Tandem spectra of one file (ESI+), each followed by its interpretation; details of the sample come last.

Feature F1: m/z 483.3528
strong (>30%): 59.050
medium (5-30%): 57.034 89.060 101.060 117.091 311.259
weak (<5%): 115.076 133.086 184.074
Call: [M+H]+ of C24H50O9; best candidate, uncertain: PPG (8), CC(O)COC(C)COC(C)COC(C)COC(C)COC(C)COC(C)COC(C)CO. Class: Organooxygen compounds. (p = 0.58). Retention time: 1123 s.
Peak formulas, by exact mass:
- 57.034 C3H5O+
- 59.050 C3H7O+
- 89.060 C4H9O2+
- 101.060 C5H9O2+
- 117.091 C6H13O2+
- 133.086 C6H13O3+
Chance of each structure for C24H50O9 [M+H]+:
- PPG (8), CC(O)COC(C)COC(C)COC(C)COC(C)COC(C)COC(C)COC(C)CO: 0.58
- none of these: 0.42

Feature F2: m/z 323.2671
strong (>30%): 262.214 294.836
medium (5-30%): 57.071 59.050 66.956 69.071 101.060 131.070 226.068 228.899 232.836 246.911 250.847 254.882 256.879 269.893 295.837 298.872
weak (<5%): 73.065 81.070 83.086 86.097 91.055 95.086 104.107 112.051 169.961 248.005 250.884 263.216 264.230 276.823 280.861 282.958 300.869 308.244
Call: Fragments with one fitting formula: 101.060 C5H9O2+, 69.071 C5H9+, 57.071 C4H9+. Formula: undetermined. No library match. Retention time: 1121 s.

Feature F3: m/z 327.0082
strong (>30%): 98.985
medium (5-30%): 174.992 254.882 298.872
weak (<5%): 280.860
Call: Tentative composition C9H19Cl3O4P+. Retention time: 1126 s.

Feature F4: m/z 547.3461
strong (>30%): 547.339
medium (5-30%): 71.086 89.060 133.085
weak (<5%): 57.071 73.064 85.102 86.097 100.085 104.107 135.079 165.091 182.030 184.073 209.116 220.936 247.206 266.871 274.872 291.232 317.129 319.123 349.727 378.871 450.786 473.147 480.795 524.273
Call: Fragments with one fitting formula: 104.107 C5H14NO+, 89.060 C4H9O2+, 86.097 C5H12N+, 85.102 C6H13+, 71.086 C5H11+. Formula: undetermined. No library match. Retention time: 1128 s.

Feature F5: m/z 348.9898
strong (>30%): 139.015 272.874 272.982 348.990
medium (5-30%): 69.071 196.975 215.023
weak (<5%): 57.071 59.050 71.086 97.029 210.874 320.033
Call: Likely Tris(1-chloro-2-propyl)phosphate, CC(CCl)OP(=O)(OC(C)CCl)OC(C)CCl or a close isomer (C9H18Cl3O4P, [M+Na]+). Class: Organic phosphoric acids and derivatives. (p = 0.81). Retention time: 1126 s.
Peak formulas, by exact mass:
- 57.071 C4H9+
- 59.050 C3H7O+
- 69.071 C5H9+
- 71.086 C5H11+
- 348.990 C9H18Cl3NaO4P+ (precursor)
Chance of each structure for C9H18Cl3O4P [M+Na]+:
- Tris(1-chloro-2-propyl)phosphate, CC(CCl)OP(=O)(OC(C)CCl)OC(C)CCl: 0.47
- Tris(3-chloropropyl) phosphate, O=P(OCCCCl)(OCCCCl)OCCCCl: 0.09
- Tris(2-chloropropyl) phosphate, CC(Cl)COP(=O)(OCC(C)Cl)OCC(C)Cl: 0.06
- bis(1-chloropropan-2-yl) 2-chloropropyl phosphate, CC(Cl)COP(=O)(OC(C)CCl)OC(C)CCl: 0.05
- none of these: 0.33

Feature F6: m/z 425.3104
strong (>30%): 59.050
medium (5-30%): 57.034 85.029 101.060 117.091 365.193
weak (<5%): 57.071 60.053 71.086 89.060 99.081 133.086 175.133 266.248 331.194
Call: [M+H]+ of C21H44O8, probably PPG (7), CC(O)COC(C)COC(C)COC(C)COC(C)COC(C)COC(C)CO. Class: Organooxygen compounds. (p = 0.71). Retention time: 1132 s.
Peak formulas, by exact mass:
- 57.034 C3H5O+
- 59.050 C3H7O+
- 85.029 C4H5O2+
- 89.060 C4H9O2+ from *COC(C)CO
- 101.060 C5H9O2+
- 117.091 C6H13O2+
Chance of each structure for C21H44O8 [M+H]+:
- PPG (7), CC(O)COC(C)COC(C)COC(C)COC(C)COC(C)COC(C)CO: 0.71
- none of these: 0.29

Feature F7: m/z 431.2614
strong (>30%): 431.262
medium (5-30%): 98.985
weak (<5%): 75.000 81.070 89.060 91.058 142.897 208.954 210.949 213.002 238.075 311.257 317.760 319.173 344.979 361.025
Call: Tentative composition C20H40NaO8+. Another ion of the same compound would help confirm this. (p = 0.81). Retention time: 1121 s.
Peak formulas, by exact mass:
- 81.070 C6H9+
- 89.060 C4H9O2+
- 431.262 C20H40NaO8+ (precursor)

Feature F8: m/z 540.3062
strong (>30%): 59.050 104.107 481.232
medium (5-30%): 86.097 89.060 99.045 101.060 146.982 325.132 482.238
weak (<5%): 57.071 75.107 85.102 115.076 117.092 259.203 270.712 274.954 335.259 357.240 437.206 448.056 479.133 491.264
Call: Tentatively the lipid LPC 18:3 (C26H48NO7P, [M+Na]+). (p = 0.51). Retention time: 1127 s.
Peak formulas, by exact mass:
- 59.050 C3H7O+
- 86.097 C5H12N+
- 99.045 C5H7O2+
- 101.060 C5H9O2+
- 104.107 C5H14NO+
- 117.092 C6H13O2+
- 146.982 C2H5NaO4P+
- 481.232 C23H39NaO7P+ (C3H9N lost)

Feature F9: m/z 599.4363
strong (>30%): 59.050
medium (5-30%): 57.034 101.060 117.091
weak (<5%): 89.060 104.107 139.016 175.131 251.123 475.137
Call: [M+H]+ of C30H62O11; a weak lead is CC(O)COC(C)COC(C)COC(C)COC(C)COCC(C)OCC(C)OCC(C)OCC(C)OCC(C)O or something close to it. Class: Organooxygen compounds. (p = 0.52). Retention time: 1125 s.
Peak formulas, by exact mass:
- 57.034 C3H5O+
- 59.050 C3H7O+
- 89.060 C4H9O2+
- 101.060 C5H9O2+
- 117.091 C6H13O2+
Chance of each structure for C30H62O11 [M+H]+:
- PPG (10), CC(O)COC(C)COC(C)COC(C)COC(C)COC(C)COC(C)COC(C)COC(C)COC(C)CO: 0.30
- CC(O)COC(C)COC(C)COC(C)COC(C)COCC(C)OCC(C)OCC(C)OCC(C)OCC(C)O: 0.13
- none of these: 0.57

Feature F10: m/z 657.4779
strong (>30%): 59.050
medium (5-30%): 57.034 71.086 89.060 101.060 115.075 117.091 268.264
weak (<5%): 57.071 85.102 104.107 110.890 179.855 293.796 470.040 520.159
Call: [M+H]+ of C33H68O12; best candidate, uncertain: PPG (11), CC(O)COC(C)COC(C)COC(C)COC(C)COC(C)COC(C)COC(C)COC(C)COC(C)COC(C)CO. Class: Organooxygen compounds. (p = 0.68). Retention time: 1122 s.
Peak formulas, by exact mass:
- 57.034 C3H5O+
- 57.071 C4H9+
- 59.050 C3H7O+
- 71.086 C5H11+
- 89.060 C4H9O2+
- 101.060 C5H9O2+
- 115.075 C6H11O2+
- 117.091 C6H13O2+
Chance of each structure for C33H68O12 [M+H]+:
- PPG (11), CC(O)COC(C)COC(C)COC(C)COC(C)COC(C)COC(C)COC(C)COC(C)COC(C)COC(C)CO: 0.68
- none of these: 0.32

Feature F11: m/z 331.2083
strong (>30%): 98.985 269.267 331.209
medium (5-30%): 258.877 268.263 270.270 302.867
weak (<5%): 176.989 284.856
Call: Tentative composition C15H32NaO6+. Another ion of the same compound would help confirm this. Some main peaks are unassigned, so the spectrum may be mixed. Retention time: 1129 s.

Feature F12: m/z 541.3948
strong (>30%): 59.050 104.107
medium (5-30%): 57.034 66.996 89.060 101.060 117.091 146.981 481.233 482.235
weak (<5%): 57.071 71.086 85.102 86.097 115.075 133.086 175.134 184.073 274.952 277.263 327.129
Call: Likely PPG (9), CC(O)COC(C)COC(C)COC(C)COC(C)COC(C)COC(C)COC(C)COC(C)CO or a close isomer (C27H56O10, [M+H]+). Class: Organooxygen compounds. (p = 0.77). Retention time: 1125 s.
Peak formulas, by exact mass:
- 57.034 C3H5O+
- 59.050 C3H7O+
- 89.060 C4H9O2+
- 101.060 C5H9O2+
- 117.091 C6H13O2+
Chance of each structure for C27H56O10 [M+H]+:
- PPG (9), CC(O)COC(C)COC(C)COC(C)COC(C)COC(C)COC(C)COC(C)COC(C)CO: 0.44
- none of these: 0.56

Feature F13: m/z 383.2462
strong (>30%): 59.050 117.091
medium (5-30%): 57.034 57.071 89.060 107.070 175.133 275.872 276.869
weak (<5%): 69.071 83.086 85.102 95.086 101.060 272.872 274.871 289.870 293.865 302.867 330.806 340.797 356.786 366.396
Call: Ion C18H39O6S+, likely [M+H]+ of C18H38O6S; structure open. Another ion of the same compound would help confirm this. (p = 0.72). Retention time: 1127 s.
Peak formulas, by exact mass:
- 57.034 C3H5O+
- 57.071 C4H9+
- 59.050 C3H7O+
- 89.060 C4H9O2+
- 107.070 C4H11O3+
- 117.091 C6H13O2+
- 175.133 C9H19O3+

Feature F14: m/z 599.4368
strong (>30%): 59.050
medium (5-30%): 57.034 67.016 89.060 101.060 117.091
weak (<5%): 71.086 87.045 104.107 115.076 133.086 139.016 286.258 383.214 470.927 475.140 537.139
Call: [M+H]+ of C30H62O11; a weak lead is CC(O)COC(C)COC(C)COC(C)COC(C)COCC(C)OCC(C)OCC(C)OCC(C)OCC(C)O or something close to it. (p = 0.52). Retention time: 1131 s.
Peak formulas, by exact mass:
- 57.034 C3H5O+
- 59.050 C3H7O+
- 89.060 C4H9O2+
- 101.060 C5H9O2+
- 117.091 C6H13O2+
Chance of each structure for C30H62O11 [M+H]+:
- PPG (10), CC(O)COC(C)COC(C)COC(C)COC(C)COC(C)COC(C)COC(C)COC(C)COC(C)CO: 0.30
- CC(O)COC(C)COC(C)COC(C)COC(C)COCC(C)OCC(C)OCC(C)OCC(C)OCC(C)O: 0.13
- none of these: 0.57

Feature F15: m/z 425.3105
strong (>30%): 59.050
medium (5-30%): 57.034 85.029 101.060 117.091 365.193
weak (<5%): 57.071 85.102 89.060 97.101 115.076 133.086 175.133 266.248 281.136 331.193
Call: [M+H]+ of C21H44O8, probably PPG (7), CC(O)COC(C)COC(C)COC(C)COC(C)COC(C)COC(C)CO. Class: Organooxygen compounds. (p = 0.71). Retention time: 1125 s.
Peak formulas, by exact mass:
- 57.034 C3H5O+
- 59.050 C3H7O+
- 85.029 C4H5O2+
- 101.060 C5H9O2+
- 117.091 C6H13O2+
Chance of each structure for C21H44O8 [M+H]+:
- PPG (7), CC(O)COC(C)COC(C)COC(C)COC(C)COC(C)COC(C)CO: 0.71
- none of these: 0.29

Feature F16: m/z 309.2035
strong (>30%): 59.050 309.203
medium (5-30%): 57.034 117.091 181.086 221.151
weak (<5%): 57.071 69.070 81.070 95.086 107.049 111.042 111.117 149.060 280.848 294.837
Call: [M+Na]+ of C16H30O4; best candidate, uncertain: 2,2,4-Trimethyl-1,3-pentadienol diisobutyrate, CC(C)C(=O)OCC(C)(C)C(OC(=O)C(C)C)C(C)C. (p = 0.52). Retention time: 1128 s.
Peak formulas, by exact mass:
- 57.034 C3H5O+
- 59.050 C3H7O+
- 95.086 C7H11+
- 107.049 C7H7O+
- 111.042 C4H8NaO2+
- 111.117 C8H15+
- 117.091 C6H13O2+
- 221.151 C12H22NaO2+ (C4H8O2 lost)
- 309.203 C16H30NaO4+ (precursor)
Chance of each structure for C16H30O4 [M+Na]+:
- 2,2,4-Trimethyl-1,3-pentadienol diisobutyrate, CC(C)C(=O)OCC(C)(C)C(OC(=O)C(C)C)C(C)C: 0.52
- none of these: 0.48

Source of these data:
Source: Bathymodiolus childressi
Mass spectrometer: Q Exactive
Preparation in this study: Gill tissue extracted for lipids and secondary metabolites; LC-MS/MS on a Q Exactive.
Sample: material: gill tissue
Study: Bathymodiolus comp
Keywords: metabolomics
